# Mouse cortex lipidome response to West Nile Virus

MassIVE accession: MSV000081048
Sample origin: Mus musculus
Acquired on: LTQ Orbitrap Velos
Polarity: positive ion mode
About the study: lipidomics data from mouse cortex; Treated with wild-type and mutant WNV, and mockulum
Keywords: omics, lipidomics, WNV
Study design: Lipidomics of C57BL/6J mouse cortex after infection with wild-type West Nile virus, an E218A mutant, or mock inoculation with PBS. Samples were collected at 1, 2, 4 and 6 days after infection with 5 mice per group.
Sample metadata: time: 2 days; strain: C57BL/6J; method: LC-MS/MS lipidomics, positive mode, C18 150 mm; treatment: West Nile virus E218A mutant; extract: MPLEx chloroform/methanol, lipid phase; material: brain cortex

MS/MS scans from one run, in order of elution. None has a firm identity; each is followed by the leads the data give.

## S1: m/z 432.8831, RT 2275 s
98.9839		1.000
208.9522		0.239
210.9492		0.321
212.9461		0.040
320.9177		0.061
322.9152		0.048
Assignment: Likely inorganic or metal-containing ion.

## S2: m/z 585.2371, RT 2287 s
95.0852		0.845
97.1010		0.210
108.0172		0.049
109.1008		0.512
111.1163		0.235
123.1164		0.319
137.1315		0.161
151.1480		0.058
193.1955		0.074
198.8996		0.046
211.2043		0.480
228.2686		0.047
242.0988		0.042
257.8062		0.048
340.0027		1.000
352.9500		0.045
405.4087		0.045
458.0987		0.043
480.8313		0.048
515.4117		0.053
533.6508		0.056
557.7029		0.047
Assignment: By mass alone: 151.1480 C11H19+, 137.1315 C10H17+, 123.1164 C9H15+, 111.1163 C8H15+, 109.1008 C8H13+, 97.1010 C7H13+, 95.0852 C7H11+. No confident formula. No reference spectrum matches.

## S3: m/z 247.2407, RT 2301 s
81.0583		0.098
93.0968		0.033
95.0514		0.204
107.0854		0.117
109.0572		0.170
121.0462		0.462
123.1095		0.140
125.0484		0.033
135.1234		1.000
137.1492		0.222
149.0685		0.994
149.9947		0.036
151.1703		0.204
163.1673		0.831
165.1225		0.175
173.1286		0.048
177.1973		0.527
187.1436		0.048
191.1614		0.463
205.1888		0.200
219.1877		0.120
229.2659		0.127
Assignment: Ion formula C18H31+; adduct and structure open. A better scan would help confirm this. Much of the strong signal is not assigned to this ion.

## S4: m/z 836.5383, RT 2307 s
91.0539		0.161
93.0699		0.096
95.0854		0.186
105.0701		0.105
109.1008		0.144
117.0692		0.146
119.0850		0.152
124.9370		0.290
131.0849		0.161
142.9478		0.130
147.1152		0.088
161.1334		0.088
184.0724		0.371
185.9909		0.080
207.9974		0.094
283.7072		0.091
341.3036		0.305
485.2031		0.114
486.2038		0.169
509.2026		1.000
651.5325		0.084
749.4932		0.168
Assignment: Ion formula C46H79NO10P+; adduct and structure open.

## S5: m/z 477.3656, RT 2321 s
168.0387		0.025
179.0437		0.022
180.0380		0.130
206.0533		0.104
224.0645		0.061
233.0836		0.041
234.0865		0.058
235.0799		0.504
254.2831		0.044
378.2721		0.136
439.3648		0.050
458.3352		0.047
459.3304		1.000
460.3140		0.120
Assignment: Tentative composition C28H49N2O4+. A better scan would help confirm this.

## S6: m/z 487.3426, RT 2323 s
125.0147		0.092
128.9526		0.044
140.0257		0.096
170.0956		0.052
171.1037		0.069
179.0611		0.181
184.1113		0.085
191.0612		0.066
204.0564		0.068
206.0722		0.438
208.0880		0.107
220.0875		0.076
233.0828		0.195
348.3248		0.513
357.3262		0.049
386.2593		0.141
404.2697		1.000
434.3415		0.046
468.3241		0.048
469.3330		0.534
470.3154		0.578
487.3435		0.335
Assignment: Precursor loses H2O to 469.3330. By mass alone: 170.0956 C12H12N+. Candidate ion formulas, none certain: C30H48ClN2O+ (100% of fragment height). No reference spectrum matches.

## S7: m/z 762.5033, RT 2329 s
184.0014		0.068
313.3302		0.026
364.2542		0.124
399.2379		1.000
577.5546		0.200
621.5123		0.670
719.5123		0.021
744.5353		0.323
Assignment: Ion formula C43H73NO8P+; adduct and structure open. A better scan would help confirm this.

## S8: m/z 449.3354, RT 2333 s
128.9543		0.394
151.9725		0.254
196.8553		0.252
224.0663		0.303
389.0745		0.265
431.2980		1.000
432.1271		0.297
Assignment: Tentative composition C26H45N2O4+. A better scan would help confirm this.

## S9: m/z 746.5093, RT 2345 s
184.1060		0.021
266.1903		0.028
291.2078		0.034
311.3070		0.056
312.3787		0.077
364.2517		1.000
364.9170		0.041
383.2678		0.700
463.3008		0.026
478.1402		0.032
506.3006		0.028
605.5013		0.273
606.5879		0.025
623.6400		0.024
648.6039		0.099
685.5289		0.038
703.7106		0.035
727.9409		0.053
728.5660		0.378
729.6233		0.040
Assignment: Likely the lipid PE O-38:7;O (C43H74NO8P, [M+H-H2O]+). A better scan would help confirm this.
Annotated peaks: 605.5013: C38H70O3P+

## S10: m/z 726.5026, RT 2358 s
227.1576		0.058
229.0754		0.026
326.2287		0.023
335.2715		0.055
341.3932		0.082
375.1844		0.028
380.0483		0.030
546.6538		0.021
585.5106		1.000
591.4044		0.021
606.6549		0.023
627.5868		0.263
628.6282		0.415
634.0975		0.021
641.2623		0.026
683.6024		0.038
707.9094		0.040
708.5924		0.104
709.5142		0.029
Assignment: Ion formula C40H73NO8P+; adduct and structure open. Likely class: Glycerophospholipids. A better scan would help confirm this.
Annotated peaks: 585.5106: C38H67NO3+•; 335.2715: C25H35+

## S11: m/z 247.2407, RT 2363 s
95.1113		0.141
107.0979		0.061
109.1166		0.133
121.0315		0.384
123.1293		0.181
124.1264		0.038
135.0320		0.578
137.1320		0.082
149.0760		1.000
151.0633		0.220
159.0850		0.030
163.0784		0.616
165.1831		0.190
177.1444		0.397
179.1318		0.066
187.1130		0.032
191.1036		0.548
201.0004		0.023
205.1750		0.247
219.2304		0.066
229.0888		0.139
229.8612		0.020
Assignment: Ion formula C18H31+; adduct and structure open. A better scan would help confirm this. Much of the strong signal is not assigned to this ion.

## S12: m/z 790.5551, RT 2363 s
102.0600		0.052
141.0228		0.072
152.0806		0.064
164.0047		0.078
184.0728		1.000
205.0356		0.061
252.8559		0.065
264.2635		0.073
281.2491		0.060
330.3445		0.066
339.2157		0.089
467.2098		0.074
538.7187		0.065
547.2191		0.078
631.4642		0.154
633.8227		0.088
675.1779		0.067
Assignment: Likely the lipid PC 34:2;O2 (C42H80NO10P, [M+H]+).
Annotated peaks: 339.2157: C19H31O5+; 184.0728: C5H15NO4P+

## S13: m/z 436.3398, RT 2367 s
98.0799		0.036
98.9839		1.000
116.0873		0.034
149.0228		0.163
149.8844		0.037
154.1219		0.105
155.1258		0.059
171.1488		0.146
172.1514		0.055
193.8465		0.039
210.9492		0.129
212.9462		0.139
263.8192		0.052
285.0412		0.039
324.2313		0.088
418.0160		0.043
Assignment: Tentative composition C26H46NO4+. A better scan would help confirm this. Much of the strong signal is not assigned to this ion.

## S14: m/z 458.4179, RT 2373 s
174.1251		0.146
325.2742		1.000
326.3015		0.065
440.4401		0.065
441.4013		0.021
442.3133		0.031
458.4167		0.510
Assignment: Ion formula C27H56NO4+; adduct and structure open. A better scan would help confirm this. Much of the strong signal is not assigned to this ion.

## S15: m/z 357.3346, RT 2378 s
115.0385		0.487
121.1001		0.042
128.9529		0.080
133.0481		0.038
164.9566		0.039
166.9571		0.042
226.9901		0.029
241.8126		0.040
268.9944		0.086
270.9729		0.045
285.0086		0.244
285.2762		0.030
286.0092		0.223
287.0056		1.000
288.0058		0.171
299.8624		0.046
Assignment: Ion formula C22H45O3+; adduct and structure open. Another ion of the same compound would help confirm this.

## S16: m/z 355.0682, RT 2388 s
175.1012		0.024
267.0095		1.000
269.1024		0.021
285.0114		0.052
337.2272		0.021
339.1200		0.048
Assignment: Likely inorganic or metal-containing ion. A better scan would help confirm this.

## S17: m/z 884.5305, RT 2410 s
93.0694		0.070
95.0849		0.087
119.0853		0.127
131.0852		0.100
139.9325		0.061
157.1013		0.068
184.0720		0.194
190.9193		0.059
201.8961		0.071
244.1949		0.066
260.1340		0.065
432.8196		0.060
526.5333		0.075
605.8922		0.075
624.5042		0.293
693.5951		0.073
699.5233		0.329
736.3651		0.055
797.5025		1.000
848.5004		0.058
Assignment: Tentative composition C46H78NO15+. A better scan would help confirm this.
Annotated peaks: 797.5025: C43H73O13+; 624.5042: C33H70NO9+; 526.5333: C37H68N+; 184.0720: C9H12O4+•; 157.1013: C12H13+; 131.0852: C10H11+; 119.0853: C9H11+; 95.0849: C7H11+; 93.0694: C7H9+

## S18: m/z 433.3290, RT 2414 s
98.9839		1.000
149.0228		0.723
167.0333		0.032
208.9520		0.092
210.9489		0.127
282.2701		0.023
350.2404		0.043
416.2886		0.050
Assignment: Tentative composition C27H45O4+. Much of the strong signal is not assigned to this ion.

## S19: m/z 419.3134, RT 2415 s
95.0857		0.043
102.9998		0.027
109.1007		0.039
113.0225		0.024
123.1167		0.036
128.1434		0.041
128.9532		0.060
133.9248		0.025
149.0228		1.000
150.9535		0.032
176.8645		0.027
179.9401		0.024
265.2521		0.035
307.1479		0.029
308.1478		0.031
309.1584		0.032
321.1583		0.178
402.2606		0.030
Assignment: C26H43O4+; most likely C26H42O4 as [M+H]+. No structure assigned.
Structure candidates for C26H42O4 [M+H]+, most likely first: Diisononyl phthalate, CC(C)CCCCCCOC(=O)c1ccccc1C(=O)OCCCCCCC(C)C: 0.27; Octyl decyl phthalate, CCCCCCCCCCOC(=O)c1ccccc1C(=O)OCCCCCCCC: 0.07; 2-(16-methylheptadecoxycarbonyl)benzoic acid, CC(C)CCCCCCCCCCCCCCCOC(=O)c1ccccc1C(=O)O: 0.05; Dinonyl phthalate, CCCCCCCCCOC(=O)c1ccccc1C(=O)OCCCCCCCCC: 0.05; 2-octadecoxycarbonylbenzoic acid, CCCCCCCCCCCCCCCCCCOC(=O)c1ccccc1C(=O)O: 0.05; none of these: 0.51
Annotated peaks: 149.0228: C8H5O3+; 95.0857: C7H11+

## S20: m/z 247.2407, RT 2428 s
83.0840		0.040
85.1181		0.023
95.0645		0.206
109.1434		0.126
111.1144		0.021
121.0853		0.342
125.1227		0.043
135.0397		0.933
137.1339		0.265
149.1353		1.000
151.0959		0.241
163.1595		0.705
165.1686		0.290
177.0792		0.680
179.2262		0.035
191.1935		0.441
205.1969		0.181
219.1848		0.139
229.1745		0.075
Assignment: Ion formula C18H31+; adduct and structure open. A better scan would help confirm this. Much of the strong signal is not assigned to this ion.

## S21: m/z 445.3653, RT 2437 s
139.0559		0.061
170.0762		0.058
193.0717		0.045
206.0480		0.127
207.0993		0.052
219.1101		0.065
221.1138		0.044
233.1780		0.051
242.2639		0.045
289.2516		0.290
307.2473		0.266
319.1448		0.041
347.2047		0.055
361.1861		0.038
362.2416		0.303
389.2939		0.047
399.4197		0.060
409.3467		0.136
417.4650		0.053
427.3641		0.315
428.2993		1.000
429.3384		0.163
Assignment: Tentative composition C29H49O3+. A better scan would help confirm this. Much of the strong signal is not assigned to this ion.

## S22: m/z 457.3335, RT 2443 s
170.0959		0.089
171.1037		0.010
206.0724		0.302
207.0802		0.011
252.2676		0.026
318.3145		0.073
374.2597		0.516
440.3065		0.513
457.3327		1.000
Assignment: By mass alone: 170.0959 C12H12N+. Candidate ion formulas, none certain: C29H46ClN2+ (95% of fragment height). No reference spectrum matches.
